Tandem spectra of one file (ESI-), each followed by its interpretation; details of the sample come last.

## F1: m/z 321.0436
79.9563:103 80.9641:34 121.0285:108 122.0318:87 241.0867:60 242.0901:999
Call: Ion C15H13O6S-, likely [M-H]- of C15H14O6S; structure open. Much of the strong signal is not assigned to this ion. RT = 32 s Energy setting: 30.

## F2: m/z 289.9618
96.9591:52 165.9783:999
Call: Ion C9H8NO4S3-, likely [M-H]- of C9H9NO4S3; structure open. Class: Benzothiazoles. Confidence 0.87. RT = 33 s Energy setting: 30.
Possible structures for C9H9NO4S3 [M-H]- (probability): O=S(=O)(O)OCCSc1nc2ccccc2s1 (in silico) (0.21) | none of these (0.79)
Peak formulas, by exact mass: 96.9591 HO4S- | 165.9783 C7H4NS2-

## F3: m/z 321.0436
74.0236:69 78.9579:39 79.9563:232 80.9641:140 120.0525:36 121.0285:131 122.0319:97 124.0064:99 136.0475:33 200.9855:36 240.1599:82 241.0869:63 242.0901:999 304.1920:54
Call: Ion C15H13O6S-, likely [M-H]- of C15H14O6S; structure open. Much of the strong signal is not assigned to this ion. RT = 36 s Energy setting: 30.

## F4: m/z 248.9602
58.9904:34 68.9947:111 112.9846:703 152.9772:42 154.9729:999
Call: Reads as inorganic or metal-containing ion. Confidence 0.80. RT = 37 s Energy setting: 30.

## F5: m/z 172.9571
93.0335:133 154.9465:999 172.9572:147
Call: Reads as inorganic or metal-containing ion. Confidence 0.80. RT = 38 s Energy setting: 30.

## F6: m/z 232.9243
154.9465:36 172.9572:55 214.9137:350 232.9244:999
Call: Reads as inorganic or metal-containing ion. Confidence 0.80. RT = 38 s Energy setting: 30.

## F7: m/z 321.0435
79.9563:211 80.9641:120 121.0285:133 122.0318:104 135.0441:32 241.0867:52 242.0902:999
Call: Ion C15H13O6S-, likely [M-H]- of C15H14O6S; structure open. Much of the strong signal is not assigned to this ion. RT = 39 s Energy setting: 30.

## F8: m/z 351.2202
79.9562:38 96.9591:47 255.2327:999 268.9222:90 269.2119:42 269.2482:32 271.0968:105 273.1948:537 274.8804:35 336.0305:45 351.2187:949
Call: Tentative composition C17H35O5S-. This ion alone may not settle the call. Confidence 0.82. RT = 39 s Energy setting: 30.
Peak formulas, by exact mass: 96.9591 HO4S- | 255.2327 C16H31O2- (CH4O3S lost) | 269.2119 C16H29O3- (CH6O2S lost) | 351.2187 C17H35O5S- (precursor)

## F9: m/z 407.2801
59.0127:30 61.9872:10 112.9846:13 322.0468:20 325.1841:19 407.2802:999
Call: The ion is C24H39O5-. This scan alone may not settle the call. RT = 39 s Energy setting: 30.

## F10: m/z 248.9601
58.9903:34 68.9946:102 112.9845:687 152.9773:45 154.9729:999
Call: Reads as inorganic or metal-containing ion. Confidence 0.80. RT = 41 s Energy setting: 30.

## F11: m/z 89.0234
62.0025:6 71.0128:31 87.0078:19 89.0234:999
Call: Ion C3H5O3-, likely [M-H]- of C3H6O3; structure open. Confidence 0.83. RT = 41 s Energy setting: 30.
Possible structures for C3H6O3 [M-H]- (probability): Dihydroxyacetone, O=C(CO)CO (0.18) | Lactic acid, CC(O)C(=O)O (0.07) | 1,1-dihydroxypropan-2-one, CC(=O)C(O)O (0.05) | Glyceraldehyde, O=CC(O)CO (0.04) | none of these (0.66)
Peak formulas, by exact mass: 71.0128 C3H3O2- (H2O lost) | 89.0234 C3H5O3- (precursor)

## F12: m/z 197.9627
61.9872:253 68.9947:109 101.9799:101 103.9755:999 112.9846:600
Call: Reads as inorganic or metal-containing ion. Confidence 0.80. RT = 41 s Energy setting: 30.

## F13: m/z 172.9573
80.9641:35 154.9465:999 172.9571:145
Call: Reads as inorganic or metal-containing ion. Confidence 0.80. RT = 41 s Energy setting: 30.

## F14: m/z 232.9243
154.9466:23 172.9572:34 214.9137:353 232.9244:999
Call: Reads as inorganic or metal-containing ion. Confidence 0.80. RT = 42 s Energy setting: 30.

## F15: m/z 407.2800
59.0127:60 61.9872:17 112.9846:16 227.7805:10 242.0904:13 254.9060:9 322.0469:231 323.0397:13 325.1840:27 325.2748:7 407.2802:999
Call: Tentative composition C24H39O5-. RT = 43 s Energy setting: 30.

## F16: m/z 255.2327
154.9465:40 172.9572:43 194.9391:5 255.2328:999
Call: Tentative composition C16H31O2-. May be an in-source fragment. RT = 43 s Energy setting: 30.

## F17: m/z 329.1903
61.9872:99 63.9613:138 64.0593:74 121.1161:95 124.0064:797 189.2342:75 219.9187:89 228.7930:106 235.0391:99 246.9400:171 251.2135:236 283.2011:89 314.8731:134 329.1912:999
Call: Ranked ion formulas (unconfirmed): C16H29N2O3S- 0.12. RT = 43 s Energy setting: 30.

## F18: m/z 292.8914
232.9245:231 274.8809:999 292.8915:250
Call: Reads as inorganic or metal-containing ion. Confidence 0.80. RT = 44 s Energy setting: 30.

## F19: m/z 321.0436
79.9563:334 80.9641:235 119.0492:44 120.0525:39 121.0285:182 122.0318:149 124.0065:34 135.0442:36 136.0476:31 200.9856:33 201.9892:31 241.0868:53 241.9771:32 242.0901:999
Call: Ion C15H13O6S-, likely [M-H]- of C15H14O6S; structure open. Much of the strong signal is not assigned to this ion. RT = 45 s Energy setting: 30.

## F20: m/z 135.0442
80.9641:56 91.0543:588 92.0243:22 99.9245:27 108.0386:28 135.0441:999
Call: Tentative composition C8H7O2-. Confidence 0.82. RT = 46 s Energy setting: 30.
Peak formulas, by exact mass: 91.0543 C7H7- (CO2 lost) | 135.0441 C8H7O2- (precursor)

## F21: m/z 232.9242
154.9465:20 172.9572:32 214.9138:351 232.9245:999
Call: Reads as inorganic or metal-containing ion. Confidence 0.80. RT = 46 s Energy setting: 30.

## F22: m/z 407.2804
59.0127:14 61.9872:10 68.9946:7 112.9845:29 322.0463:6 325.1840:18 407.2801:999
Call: The ion is C24H39O5-. This scan alone may not settle the call. RT = 46 s Energy setting: 30.

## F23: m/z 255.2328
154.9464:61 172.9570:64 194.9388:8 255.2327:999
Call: Ion C16H31O2-, likely [M-H]- of C16H32O2; structure open. RT = 47 s Energy setting: 30.

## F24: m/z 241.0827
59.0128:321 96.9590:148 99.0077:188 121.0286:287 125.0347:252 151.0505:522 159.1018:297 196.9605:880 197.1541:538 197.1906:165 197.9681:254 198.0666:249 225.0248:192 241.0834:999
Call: Unknown. RT = 48 s Energy setting: 30.

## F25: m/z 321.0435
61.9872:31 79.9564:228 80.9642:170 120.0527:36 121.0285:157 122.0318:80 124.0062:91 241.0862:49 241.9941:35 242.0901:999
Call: Ion C15H13O6S-, likely [M-H]- of C15H14O6S; structure open. Much of the strong signal is not assigned to this ion. RT = 49 s Energy setting: 30.

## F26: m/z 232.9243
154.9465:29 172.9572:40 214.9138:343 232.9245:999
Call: Reads as inorganic or metal-containing ion. Confidence 0.80. RT = 49 s Energy setting: 30.

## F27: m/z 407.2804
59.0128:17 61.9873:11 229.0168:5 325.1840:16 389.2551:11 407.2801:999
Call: The ion is C24H39O5-. This scan alone may not settle the call. RT = 50 s Energy setting: 30.

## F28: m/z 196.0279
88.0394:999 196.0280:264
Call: Tentative composition C5H10NO5S-. Confidence 0.52. RT = 51 s Energy setting: 30.
Possible structures for C5H11NO5S [M-H]- (probability): Tauropine, CC(NCCS(=O)(=O)O)C(=O)O (0.47) | none of these (0.53)
Peak formulas, by exact mass: 88.0394 C3H6NO2- | 196.0280 C5H10NO5S- (precursor)

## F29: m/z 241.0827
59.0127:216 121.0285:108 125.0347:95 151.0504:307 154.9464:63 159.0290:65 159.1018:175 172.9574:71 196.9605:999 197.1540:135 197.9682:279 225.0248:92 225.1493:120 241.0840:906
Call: Unassigned. RT = 51 s Energy setting: 30.

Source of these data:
Species: Mus musculus
Acquired on: Thermo Q Exactive HF-X Orbitrap
Study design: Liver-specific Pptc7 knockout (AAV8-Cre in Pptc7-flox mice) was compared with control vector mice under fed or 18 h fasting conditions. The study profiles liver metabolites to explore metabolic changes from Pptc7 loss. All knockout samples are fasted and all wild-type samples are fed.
Material: Liver
Genotype: wild type
Method: HILIC negative mode
Treatment: fed (control)
Extract: acetonitrile/methanol/water 4/4/2
Study: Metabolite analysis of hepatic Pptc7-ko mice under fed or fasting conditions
